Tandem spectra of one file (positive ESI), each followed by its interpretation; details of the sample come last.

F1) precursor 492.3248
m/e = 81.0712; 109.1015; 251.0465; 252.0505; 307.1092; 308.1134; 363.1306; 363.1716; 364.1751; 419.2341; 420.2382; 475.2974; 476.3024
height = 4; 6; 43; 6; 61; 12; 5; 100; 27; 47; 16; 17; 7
ann = C6H9+; C8H13+; C12H12O4P+; -; C16H20O4P+ loss of C12H27N; -; -; C20H28O4P+ loss of C8H19N; -; C24H36O4P+ loss of C4H11N; -; C28H44O4P+ loss of NH3; -
Result: [M+NH4]+ of C28H43O4P; best candidate, uncertain: bis(2,4-ditert-butylphenyl) hydrogen phosphate, CC(C)(C)c1ccc(OP(=O)(O)Oc2ccc(C(C)(C)C)cc2C(C)(C)C)c(C(C)(C)C)c1. Likely class: Organic phosphoric acids and derivatives. (p = 0.63). Retention 365 s.
Structure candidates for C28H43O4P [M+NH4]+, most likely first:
bis(2,4-ditert-butylphenyl) hydrogen phosphate, CC(C)(C)c1ccc(OP(=O)(O)Oc2ccc(C(C)(C)C)cc2C(C)(C)C)c(C(C)(C)C)c1: 0.63
bis(2,6-ditert-butylphenyl) hydrogen phosphate, CC(C)(C)c1cccc(C(C)(C)C)c1OP(=O)(O)Oc1c(C(C)(C)C)cccc1C(C)(C)C: 0.04
bis(3,5-ditert-butylphenyl) hydrogen phosphate, CC(C)(C)c1cc(OP(=O)(O)Oc2cc(C(C)(C)C)cc(C(C)(C)C)c2)cc(C(C)(C)C)c1: 0.03
other: 0.30

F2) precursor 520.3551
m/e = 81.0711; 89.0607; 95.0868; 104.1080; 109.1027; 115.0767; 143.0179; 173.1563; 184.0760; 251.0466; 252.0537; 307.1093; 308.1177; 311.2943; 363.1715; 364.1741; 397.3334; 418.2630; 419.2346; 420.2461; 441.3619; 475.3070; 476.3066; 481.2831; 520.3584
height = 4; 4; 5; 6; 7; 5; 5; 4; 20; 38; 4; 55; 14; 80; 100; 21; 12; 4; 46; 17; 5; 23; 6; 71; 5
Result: Fragments with one fitting formula: 115.0767 C6H11O2+, 104.1080 C5H14NO+, 95.0868 C7H11+. No formula scored well. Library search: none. Retention 365 s.

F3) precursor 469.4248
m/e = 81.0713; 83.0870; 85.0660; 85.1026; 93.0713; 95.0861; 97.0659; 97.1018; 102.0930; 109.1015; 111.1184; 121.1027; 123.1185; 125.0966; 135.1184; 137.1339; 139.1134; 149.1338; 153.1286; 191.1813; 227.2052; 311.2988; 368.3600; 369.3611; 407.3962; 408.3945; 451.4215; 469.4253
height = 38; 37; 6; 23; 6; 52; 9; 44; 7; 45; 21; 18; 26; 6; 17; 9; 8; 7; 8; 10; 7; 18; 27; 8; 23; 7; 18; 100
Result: Fragments with one fitting formula: 153.1286 C10H17O+, 149.1338 C11H17+, 137.1339 C10H17+, 121.1027 C9H13+, 109.1015 C8H13+, 97.1018 C7H13+, 97.0659 C6H9O+, 95.0861 C7H11+, 93.0713 C7H9+, 85.0660 C5H9O+. No formula scored well. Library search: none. Retention 370 s.

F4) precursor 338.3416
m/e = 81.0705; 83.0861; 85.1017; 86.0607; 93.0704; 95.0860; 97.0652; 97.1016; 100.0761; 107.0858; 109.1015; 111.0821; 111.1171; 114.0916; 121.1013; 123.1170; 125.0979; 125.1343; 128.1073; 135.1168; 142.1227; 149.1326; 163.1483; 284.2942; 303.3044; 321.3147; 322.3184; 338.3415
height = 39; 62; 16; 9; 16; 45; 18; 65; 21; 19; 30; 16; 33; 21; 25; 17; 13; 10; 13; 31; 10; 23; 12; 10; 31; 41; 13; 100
ann = C6H9+; C6H11+; C6H13+; C4H8NO+; C7H9+; C7H11+; C6H9O+; C7H13+; C5H10NO+; C8H11+; C8H13+; -; C8H15+; C6H12NO+; C9H13+; C9H15+; -; -; C7H14NO+; C10H15+; C8H16NO+ loss of C14H28; C11H17+ loss of C11H27NO; C12H19+ loss of C10H25NO; C18H38NO+ loss of C4H6; C22H39+ loss of H2O + NH3; C22H41O+ loss of NH3; -; C22H44NO+ (precursor)
Result: Ion C22H44NO+, likely [M+H]+ of C22H43NO; structure open. Likely class: Fatty Acyls. (p = 0.98). Retention 374 s.

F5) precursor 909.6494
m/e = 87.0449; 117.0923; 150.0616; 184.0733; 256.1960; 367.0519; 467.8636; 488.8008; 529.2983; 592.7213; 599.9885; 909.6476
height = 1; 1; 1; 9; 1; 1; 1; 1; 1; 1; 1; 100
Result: Fragments with one fitting formula: 117.0923 C6H13O2+, 87.0449 C4H7O2+. No formula scored well. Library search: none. Retention 374 s.

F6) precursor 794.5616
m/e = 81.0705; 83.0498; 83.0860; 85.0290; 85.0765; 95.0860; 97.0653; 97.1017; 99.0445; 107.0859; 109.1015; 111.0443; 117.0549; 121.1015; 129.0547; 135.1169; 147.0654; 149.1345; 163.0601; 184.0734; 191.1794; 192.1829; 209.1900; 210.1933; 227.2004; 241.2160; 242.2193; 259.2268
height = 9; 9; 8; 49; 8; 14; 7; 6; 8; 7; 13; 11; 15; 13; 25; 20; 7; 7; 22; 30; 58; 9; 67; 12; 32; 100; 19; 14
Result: Fragments with one fitting formula: 135.1169 C10H15+, 121.1015 C9H13+, 117.0549 C5H9O3+, 109.1015 C8H13+, 107.0859 C8H11+, 97.1017 C7H13+, 95.0860 C7H11+, 85.0765 C4H9N2+, 85.0290 C4H5O2+, 83.0860 C6H11+, 83.0498 C5H7O+, 81.0705 C6H9+. No formula scored well. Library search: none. Retention 372 s.

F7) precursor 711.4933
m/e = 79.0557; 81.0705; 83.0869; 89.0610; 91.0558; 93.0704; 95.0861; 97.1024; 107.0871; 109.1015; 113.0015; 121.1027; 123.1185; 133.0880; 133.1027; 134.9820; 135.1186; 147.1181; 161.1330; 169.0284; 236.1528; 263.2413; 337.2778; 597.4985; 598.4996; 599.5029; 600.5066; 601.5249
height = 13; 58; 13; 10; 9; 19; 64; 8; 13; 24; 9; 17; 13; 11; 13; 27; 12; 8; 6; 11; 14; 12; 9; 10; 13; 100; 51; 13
ann = -; C6H9+; C6H11+; -; -; C7H9+; C7H11+; C7H13+; -; C8H13+; -; C9H13+; -; -; C10H13+; -; -; C11H15+; C12H17+; -; -; -; -; -; C39H66O4+•; C39H67O4+ loss of CH5O4P; -; C39H69O4+ loss of CH3O4P
Result: Likely CCCCCC=CCC=CCCCCCCCC(=O)OCC(COP(=O)(O)OC)OC(=O)CCCCCCCC=CCC=CCCCCC or a close isomer (C40H71O8P, [M+H]+). (p = 0.75). Retention 377 s.
Structure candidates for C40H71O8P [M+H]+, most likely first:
CCCCCC=CCC=CCCCCCCCC(=O)OCC(COP(=O)(O)OC)OC(=O)CCCCCCCC=CCC=CCCCCC: 0.21
other: 0.79

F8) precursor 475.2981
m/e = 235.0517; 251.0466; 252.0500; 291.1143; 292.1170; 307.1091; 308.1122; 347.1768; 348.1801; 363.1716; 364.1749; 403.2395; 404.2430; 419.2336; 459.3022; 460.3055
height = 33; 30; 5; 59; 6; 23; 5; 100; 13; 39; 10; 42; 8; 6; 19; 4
ann = C12H12O3P+; C12H12O4P+; -; C16H20O3P+ loss of C12H24O; -; C16H20O4P+ loss of C12H24; -; C20H28O3P+ loss of C8H16O; -; C20H28O4P+ loss of C8H16; -; C24H36O3P+ loss of C4H8O; -; C24H36O4P+ loss of C4H8; -; -
Result: Ion C28H44O4P+, likely [M+H]+ of C28H43O4P; structure open. (p = 0.86). Retention 364 s.

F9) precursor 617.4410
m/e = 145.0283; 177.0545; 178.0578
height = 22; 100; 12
ann = C9H5O2+; C10H9O3+; -
Result: [M+H]+ of C37H60O7; a weak lead is COc1cc(C=CC(=O)OCC2COC(=O)CCCCCCCCCCCCCCCCCCCCCCCO2)ccc1O or something close to it. (p = 0.51). Retention 367 s.
Structure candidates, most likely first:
COc1cc(C=CC(=O)OCC2COC(=O)CCCCCCCCCCCCCCCCCCCCCCCO2)ccc1O as [M+H]+: 0.32
COc1cc(C=CC(=O)OCCCCCCCCCCCCCCCCCCCCCCCC(=O)OCC(O)CO)ccc1O as [M+H-H2O]+: 0.09
other: 0.59

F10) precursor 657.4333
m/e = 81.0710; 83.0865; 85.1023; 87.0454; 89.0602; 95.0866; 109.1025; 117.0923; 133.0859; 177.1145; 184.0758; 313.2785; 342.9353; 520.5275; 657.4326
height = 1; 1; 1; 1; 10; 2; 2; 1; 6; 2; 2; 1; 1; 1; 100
ann = C6H9+; C6H11+; C6H13+; C4H7O2+; -; C7H11+; C8H13+; C6H13O2+; -; -; -; -; -; -; C37H62NaO8+ (precursor)
Result: Ion C37H62NaO8+, likely [M+Na]+ of C37H62O8; structure open. Another ion of the same compound would help confirm this. (p = 0.83). Retention 372 s.

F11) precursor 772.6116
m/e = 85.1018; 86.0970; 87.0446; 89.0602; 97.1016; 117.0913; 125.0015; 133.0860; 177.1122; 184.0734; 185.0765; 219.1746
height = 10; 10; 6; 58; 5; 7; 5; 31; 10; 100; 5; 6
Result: Fragments with one fitting formula: 97.1016 C7H13+, 89.0602 C4H9O2+, 87.0446 C4H7O2+, 86.0970 C5H12N+, 85.1018 C6H13+. Commonly read as 89.0602 (polyethylene glycol unit), though other structures fit. No formula scored well. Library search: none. Retention 376 s.

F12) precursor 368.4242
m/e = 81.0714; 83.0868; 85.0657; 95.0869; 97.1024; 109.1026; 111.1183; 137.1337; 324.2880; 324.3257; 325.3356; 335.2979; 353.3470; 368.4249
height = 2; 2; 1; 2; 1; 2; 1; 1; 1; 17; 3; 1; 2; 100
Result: Fragments with one fitting formula: 109.1026 C8H13+, 97.1024 C7H13+, 83.0868 C6H11+. No formula scored well. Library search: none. Retention 368 s.

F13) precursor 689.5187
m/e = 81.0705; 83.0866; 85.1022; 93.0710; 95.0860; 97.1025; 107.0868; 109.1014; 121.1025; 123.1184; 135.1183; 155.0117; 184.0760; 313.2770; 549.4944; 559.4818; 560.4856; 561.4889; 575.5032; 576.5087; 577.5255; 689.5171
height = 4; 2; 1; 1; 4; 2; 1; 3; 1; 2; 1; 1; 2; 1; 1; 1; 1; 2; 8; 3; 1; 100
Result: Fragments with one fitting formula: 135.1183 C10H15+, 121.1025 C9H13+, 109.1014 C8H13+, 107.0868 C8H11+, 97.1025 C7H13+, 95.0860 C7H11+, 93.0710 C7H9+, 85.1022 C6H13+, 83.0866 C6H11+, 81.0705 C6H9+. No formula scored well. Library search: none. Retention 377 s.

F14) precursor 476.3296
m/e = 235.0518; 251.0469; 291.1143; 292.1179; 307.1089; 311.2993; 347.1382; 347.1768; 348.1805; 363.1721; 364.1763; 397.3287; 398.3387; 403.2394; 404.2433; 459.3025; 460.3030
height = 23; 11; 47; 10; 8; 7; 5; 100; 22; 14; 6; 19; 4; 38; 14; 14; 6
ann = C12H12O3P+; -; C16H20O3P+ loss of C12H27N; -; -; -; -; C20H28O3P+ loss of C8H19N; -; -; -; -; -; C24H36O3P+ loss of C4H11N; -; C28H44O3P+ loss of NH3; -
Result: Ion formula probably C28H47NO3P+. Likely class: Benzene and substituted derivatives. A better scan would help confirm this. (p = 0.70). Retention 366 s.
Structure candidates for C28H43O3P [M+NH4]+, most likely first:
bis(2,4-ditert-butylphenyl) hydrogen phosphite, CC(C)(C)c1ccc(OP(O)Oc2ccc(C(C)(C)C)cc2C(C)(C)C)c(C(C)(C)C)c1: 0.28
other: 0.72

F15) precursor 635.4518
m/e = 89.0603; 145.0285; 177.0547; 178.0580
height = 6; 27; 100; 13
ann = -; C9H5O2+; C10H9O3+; -
Result: [M+H]+ of C37H62O8; a weak lead is COc1cc(C=CC(=O)OCCCCCCCCCCCCCCCCCCCCCCCC(=O)OCC(O)CO)ccc1O or something close to it. Likely class: Cinnamic acids and derivatives. (p = 0.52). Retention 371 s.
Structure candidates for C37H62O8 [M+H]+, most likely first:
COc1cc(C=CC(=O)OCCCCCCCCCCCCCCCCCCCCCCCC(=O)OCC(O)CO)ccc1O: 0.24
COc1cc(C=CC(=O)OCC(O)COC(=O)CCCCCCCCCCCCCCCCCCCCCCCO)ccc1O (in silico): 0.03
other: 0.73

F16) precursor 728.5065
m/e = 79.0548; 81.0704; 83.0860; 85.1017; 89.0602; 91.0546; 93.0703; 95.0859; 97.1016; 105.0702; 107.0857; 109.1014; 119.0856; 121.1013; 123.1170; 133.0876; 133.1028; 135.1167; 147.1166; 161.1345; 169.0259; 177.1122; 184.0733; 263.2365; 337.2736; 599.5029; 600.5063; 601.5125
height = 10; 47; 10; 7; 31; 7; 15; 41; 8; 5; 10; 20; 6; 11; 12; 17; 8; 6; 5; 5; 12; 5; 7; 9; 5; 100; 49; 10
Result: Fragments with one fitting formula: 147.1166 C11H15+, 135.1167 C10H15+, 123.1170 C9H15+, 121.1013 C9H13+, 119.0856 C9H11+, 109.1014 C8H13+, 107.0857 C8H11+, 97.1016 C7H13+, 95.0859 C7H11+, 93.0703 C7H9+, 91.0546 C7H7+, 89.0602 C4H9O2+, 85.1017 C6H13+, 83.0860 C6H11+, 81.0704 C6H9+, 79.0548 C6H7+. Commonly read as 89.0602 (polyethylene glycol unit), though other structures fit. No formula scored well. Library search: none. Retention 376 s.

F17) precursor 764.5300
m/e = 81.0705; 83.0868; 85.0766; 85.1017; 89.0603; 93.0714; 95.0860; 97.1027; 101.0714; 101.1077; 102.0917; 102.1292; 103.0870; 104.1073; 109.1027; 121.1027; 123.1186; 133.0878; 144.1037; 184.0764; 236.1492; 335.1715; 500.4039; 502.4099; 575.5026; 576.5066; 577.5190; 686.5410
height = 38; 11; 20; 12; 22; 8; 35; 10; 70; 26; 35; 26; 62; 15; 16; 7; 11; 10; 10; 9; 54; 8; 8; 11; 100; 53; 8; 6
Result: Fragments with one fitting formula: 104.1073 C5H14NO+, 103.0870 C4H11N2O+, 101.1077 C5H13N2+, 101.0714 C4H9N2O+, 95.0860 C7H11+, 89.0603 C4H9O2+, 85.1017 C6H13+, 85.0766 C4H9N2+, 83.0868 C6H11+, 81.0705 C6H9+. Commonly read as 89.0603 (polyethylene glycol unit), though other structures fit. No formula scored well. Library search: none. Retention 360 s.

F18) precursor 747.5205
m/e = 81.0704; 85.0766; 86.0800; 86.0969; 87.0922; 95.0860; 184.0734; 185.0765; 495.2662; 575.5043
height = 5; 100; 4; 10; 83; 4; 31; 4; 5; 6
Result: Fragments with one fitting formula: 87.0922 C4H11N2+, 86.0969 C5H12N+, 85.0766 C4H9N2+. No formula scored well. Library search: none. Retention 363 s.

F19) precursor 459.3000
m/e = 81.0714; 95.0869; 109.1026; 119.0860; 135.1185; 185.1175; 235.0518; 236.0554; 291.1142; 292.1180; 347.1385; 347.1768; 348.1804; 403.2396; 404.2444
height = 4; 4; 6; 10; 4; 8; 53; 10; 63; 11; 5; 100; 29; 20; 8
ann = -; C7H11+; C8H13+; C9H11+; -; -; C12H12O3P+; -; C16H20O3P+ loss of C12H24; -; -; C20H28O3P+ loss of C8H16; -; C24H36O3P+ loss of C4H8; -
Result: Ion C28H44O3P+, likely [M+H]+ of C28H43O3P; structure open. Likely class: Benzene and substituted derivatives. (p = 0.89). Retention 365 s.
Structure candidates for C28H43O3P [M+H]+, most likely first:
bis(2,4-ditert-butylphenyl) hydrogen phosphite, CC(C)(C)c1ccc(OP(O)Oc2ccc(C(C)(C)C)cc2C(C)(C)C)c(C(C)(C)C)c1: 0.49
bis(3,5-ditert-butylphenyl) hydrogen phosphite, CC(C)(C)c1cc(OP(O)Oc2cc(C(C)(C)C)cc(C(C)(C)C)c2)cc(C(C)(C)C)c1: 0.03
bis(3,4-ditert-butylphenyl) hydrogen phosphite, CC(C)(C)c1ccc(OP(O)Oc2ccc(C(C)(C)C)c(C(C)(C)C)c2)cc1C(C)(C)C: 0.03
other: 0.45

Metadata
Sample origin: Zea mays
MS platform: Q-Exactive
Study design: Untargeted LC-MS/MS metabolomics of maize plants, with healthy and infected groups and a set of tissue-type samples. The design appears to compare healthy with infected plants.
Health: infected
Method: Q-Exactive LC-MS/MS
Title: 3D-Maize I
